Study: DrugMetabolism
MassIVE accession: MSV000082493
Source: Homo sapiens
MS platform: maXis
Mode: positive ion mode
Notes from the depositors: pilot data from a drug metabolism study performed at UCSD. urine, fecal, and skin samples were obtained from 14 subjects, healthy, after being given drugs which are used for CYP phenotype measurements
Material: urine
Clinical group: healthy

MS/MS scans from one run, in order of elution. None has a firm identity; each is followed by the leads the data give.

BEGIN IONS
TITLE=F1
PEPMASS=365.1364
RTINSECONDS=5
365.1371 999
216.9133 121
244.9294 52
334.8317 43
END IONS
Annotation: Ion formula C20H22NaO5+; adduct and structure open. Another ion of the same compound would help confirm this.

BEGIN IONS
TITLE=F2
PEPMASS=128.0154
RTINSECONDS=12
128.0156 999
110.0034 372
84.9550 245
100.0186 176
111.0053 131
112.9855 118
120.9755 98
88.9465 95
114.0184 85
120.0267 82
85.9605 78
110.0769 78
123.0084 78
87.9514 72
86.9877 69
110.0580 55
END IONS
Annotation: Ion formula C5H6NOS+; adduct and structure open. A better scan would help confirm this.

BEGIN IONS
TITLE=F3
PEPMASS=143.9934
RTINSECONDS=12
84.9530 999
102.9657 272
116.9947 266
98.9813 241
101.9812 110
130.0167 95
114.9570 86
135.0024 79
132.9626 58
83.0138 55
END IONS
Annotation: Likely inorganic or metal-containing ion. A better scan would help confirm this. Confidence 0.68.

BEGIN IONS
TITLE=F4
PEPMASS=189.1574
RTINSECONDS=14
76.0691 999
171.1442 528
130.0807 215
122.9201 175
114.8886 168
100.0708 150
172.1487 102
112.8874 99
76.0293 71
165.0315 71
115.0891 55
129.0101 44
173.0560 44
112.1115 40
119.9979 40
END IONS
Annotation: Ion formula probably C9H21N2O2+. A better scan would help confirm this.

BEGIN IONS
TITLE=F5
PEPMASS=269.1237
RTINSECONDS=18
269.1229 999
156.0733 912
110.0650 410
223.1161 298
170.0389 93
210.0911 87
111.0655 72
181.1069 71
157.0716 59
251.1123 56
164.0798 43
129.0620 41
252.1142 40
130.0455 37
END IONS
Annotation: Ion formula probably C11H17N4O4+. A better scan would help confirm this.

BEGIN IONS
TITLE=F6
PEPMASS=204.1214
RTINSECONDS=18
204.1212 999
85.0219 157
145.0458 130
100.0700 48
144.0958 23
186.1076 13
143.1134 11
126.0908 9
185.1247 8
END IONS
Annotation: Ion formula C9H18NO4+; adduct and structure open.

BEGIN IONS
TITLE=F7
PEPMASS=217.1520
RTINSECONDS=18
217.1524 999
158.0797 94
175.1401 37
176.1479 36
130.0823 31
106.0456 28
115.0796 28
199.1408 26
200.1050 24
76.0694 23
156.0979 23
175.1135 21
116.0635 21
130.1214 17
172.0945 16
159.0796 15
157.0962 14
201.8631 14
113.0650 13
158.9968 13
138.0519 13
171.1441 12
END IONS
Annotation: Mass differences fit H2O to 199.1408, C2H2O to 175.1401, C2H7N to 172.0945.

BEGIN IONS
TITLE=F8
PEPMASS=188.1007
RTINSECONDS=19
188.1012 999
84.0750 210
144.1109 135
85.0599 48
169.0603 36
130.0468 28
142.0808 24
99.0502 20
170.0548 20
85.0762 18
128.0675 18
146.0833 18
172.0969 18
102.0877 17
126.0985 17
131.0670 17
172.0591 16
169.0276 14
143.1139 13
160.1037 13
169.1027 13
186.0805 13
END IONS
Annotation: Mass differences fit CO2 to 144.1109. Fragments with one fitting formula: 144.1109 C6H14N3O+.

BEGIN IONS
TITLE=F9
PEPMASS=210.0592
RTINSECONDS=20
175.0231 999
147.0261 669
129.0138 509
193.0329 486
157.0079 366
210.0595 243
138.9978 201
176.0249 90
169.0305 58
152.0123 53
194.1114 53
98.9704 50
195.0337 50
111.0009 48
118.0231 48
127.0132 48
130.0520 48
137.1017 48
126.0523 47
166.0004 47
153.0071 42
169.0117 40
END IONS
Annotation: Ion formula probably C6H12NO7+. Another ion of the same compound would help confirm this. Much of the strong signal is not assigned to this ion.

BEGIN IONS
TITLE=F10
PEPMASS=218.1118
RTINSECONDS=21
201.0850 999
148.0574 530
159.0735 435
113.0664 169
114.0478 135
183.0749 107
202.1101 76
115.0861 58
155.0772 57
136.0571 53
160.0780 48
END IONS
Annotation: Mass differences fit NH3 to 201.0850, H2O + NH3 to 183.0749. Fragments with one fitting formula: 115.0861 C5H11N2O+.

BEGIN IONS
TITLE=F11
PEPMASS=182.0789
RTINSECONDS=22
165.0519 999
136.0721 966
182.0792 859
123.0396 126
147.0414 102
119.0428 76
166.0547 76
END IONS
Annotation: Ion formula probably C9H12NO3+. A better scan would help confirm this.

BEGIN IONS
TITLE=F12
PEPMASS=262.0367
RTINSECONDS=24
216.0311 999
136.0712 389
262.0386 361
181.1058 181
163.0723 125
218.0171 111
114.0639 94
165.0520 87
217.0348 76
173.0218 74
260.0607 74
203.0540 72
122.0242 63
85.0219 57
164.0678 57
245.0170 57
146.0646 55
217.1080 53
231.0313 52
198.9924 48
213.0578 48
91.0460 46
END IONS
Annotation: Ion formula probably C9H12NO6S+. Confidence 0.64.
Peak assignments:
122.0242 C6H4NO2+
203.0540 C8H11O6+ loss of CHNS
216.0311 C8H10NO4S+ loss of CH2O2
262.0386 C9H12NO6S+ (precursor)
Ranked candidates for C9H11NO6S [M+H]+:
tyrosine O-sulfate, NC(Cc1ccc(OS(=O)(=O)O)cc1)C(=O)O 0.43
2-amino-3-(2-sulfooxyphenyl)propanoic acid, NC(Cc1ccccc1OS(=O)(=O)O)C(=O)O 0.06
N-sulfotyrosine, O=C(O)C(Cc1ccc(O)cc1)NS(=O)(=O)O 0.03
none of these 0.48

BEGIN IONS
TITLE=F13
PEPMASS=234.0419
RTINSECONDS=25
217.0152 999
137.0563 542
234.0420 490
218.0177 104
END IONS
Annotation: Ion formula C8H12NO5S+; adduct and structure open. A better scan would help confirm this. Confidence 0.96.
Peak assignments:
217.0152 C8H9O5S+ loss of NH3
234.0420 C8H12NO5S+ (precursor)

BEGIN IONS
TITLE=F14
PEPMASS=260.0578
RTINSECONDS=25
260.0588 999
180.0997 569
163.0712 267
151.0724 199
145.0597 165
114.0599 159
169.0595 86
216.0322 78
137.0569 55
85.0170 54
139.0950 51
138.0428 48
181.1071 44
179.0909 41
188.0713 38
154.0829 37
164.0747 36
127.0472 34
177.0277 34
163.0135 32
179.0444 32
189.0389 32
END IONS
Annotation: Ion formula C10H14NO5S+; adduct and structure open. A better scan would help confirm this.

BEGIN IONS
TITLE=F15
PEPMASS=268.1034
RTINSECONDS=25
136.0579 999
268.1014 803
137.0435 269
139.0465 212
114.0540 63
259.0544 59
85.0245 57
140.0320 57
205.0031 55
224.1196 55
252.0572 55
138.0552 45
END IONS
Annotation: Likely Adenosine, Nc1ncnc2c1ncn2C1OC(CO)C(O)C1O or a close isomer (C10H13N5O4, [M+H]+). Confidence 0.72.
Peak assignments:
114.0540 C5H8NO2+
137.0435 C5H5N4O+
138.0552 C7H8NO2+
268.1014 C10H14N5O4+ (precursor)
Ranked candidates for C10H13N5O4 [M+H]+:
Adenosine, Nc1ncnc2c1ncn2C1OC(CO)C(O)C1O 0.47
none of these 0.53

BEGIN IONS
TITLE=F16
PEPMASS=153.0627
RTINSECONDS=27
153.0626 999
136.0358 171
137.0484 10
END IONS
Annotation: Ion formula probably C5H10N2NaO2+. A better scan would help confirm this. Confidence 0.78.
Peak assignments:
136.0358 C5H7NNaO2+ loss of NH3
153.0626 C5H10N2NaO2+ (precursor)

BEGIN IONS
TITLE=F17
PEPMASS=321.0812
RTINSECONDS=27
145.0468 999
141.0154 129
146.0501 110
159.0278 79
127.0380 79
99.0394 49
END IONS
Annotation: Likely formula C12H16O10 ([M+H]+, ion C12H17O10+). Much of the strong signal is not assigned to this ion.

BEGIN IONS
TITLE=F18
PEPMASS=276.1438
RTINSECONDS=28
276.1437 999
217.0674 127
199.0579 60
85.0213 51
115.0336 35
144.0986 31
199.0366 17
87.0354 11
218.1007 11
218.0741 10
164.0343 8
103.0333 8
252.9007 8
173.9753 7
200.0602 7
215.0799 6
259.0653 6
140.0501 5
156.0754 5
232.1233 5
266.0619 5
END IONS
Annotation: Ion formula probably C12H22NO6+. Confidence 0.86.
Peak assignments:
140.0501 C10H6N+
199.0579 C9H11O5+ loss of C3H11NO
217.0674 C9H13O6+ loss of C3H9N
218.1007 C9H16NO5+ loss of C3H6O
276.1437 C12H22NO6+ (precursor)

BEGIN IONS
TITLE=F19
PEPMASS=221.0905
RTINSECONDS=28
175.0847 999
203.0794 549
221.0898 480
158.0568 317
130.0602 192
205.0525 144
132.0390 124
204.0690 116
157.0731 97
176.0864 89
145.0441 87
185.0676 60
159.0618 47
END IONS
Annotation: Likely formula C11H12N2O3 ([M+H]+, ion C11H13N2O3+). A better scan would help confirm this. Confidence 0.90.
Peak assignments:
175.0847 C10H11N2O+ loss of CH2O2
203.0794 C11H11N2O2+ loss of H2O
221.0898 C11H13N2O3+ (precursor)
Ranked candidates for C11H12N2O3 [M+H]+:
Oxindolylalanine, NC(CC1C(=O)Nc2ccccc21)C(=O)O 0.34
2-amino-3-(3-hydroxyindol-3-yl)propanoic acid, NC(CC1(O)C=Nc2ccccc21)C(=O)O 0.05
O=CC1CC2(O)c3ccccc3NC2(O)N1 0.03
none of these 0.58

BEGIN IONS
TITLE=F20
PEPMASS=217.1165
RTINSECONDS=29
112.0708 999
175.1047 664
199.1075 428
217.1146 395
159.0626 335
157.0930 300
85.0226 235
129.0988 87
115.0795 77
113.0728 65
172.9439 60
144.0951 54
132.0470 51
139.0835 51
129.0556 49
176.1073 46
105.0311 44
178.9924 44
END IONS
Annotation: Ion formula C9H17N2O4+; adduct and structure open. A better scan would help confirm this. Much of the strong signal is not assigned to this ion.

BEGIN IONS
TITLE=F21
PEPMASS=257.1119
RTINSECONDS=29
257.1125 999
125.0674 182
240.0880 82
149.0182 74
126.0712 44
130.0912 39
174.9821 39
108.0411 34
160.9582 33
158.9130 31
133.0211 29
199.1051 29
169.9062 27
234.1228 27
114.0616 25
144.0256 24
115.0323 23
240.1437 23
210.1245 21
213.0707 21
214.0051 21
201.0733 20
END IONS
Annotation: Ion formula probably C11H17N2O5+.

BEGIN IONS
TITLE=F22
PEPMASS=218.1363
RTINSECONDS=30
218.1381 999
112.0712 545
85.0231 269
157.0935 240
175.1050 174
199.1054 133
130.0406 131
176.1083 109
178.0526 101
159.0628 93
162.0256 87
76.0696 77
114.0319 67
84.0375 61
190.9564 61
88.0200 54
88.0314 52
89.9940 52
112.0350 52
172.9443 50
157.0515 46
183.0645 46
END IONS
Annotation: Ion formula C10H20NO4+; adduct and structure open. Much of the strong signal is not assigned to this ion.
